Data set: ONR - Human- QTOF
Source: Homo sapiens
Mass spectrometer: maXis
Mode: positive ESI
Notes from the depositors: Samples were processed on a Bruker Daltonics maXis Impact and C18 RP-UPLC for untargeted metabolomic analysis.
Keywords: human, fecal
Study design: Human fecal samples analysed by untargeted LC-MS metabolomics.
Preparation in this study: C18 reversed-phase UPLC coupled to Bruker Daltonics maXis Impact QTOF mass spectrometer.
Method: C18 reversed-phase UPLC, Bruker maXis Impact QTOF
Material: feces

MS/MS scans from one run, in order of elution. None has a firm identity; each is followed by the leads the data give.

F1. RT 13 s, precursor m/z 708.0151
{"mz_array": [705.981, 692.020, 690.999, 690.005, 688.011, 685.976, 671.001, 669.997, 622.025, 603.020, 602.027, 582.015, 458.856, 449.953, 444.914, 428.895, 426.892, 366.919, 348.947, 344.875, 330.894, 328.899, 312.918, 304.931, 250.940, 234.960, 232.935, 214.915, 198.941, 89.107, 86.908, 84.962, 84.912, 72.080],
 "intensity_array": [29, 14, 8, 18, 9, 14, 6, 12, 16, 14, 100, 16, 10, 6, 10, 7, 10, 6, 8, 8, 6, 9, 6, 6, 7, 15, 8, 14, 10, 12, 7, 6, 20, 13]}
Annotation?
Mass differences fit H2O to 690.005. By mass alone: 89.107 C4H13N2+. Formula: undetermined. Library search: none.

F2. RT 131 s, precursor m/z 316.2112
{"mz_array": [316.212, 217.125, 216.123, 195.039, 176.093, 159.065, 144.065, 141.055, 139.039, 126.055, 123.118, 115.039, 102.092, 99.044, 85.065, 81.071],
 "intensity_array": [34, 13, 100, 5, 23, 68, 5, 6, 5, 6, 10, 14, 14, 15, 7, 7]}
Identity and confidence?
Tentatively COC(=O)CCC(=O)OCCN1C(C)(C)CC(O)CC1(C)C (C16H29NO5, [M+H]+). Confidence 0.64.
Structure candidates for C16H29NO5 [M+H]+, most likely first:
  COC(=O)CCC(=O)OCCN1C(C)(C)CC(O)CC1(C)C, p=0.64
  C=C(CC(=O)OC)OOCCN1C(C)(C)CC(O)CC1(C)C, p=0.06
  COC(=O)CCC(=O)OCCN1C(C)(C)CCC(O)C1(C)C, p=0.03
  something else, p=0.27

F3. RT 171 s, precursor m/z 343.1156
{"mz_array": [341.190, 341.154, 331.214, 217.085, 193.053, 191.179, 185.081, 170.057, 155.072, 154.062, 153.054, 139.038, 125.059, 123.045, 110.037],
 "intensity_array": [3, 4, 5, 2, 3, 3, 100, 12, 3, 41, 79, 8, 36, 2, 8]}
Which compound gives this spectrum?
By mass alone: 153.054 C8H9O3+, 125.059 C7H9O2+. Formula: undetermined. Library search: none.
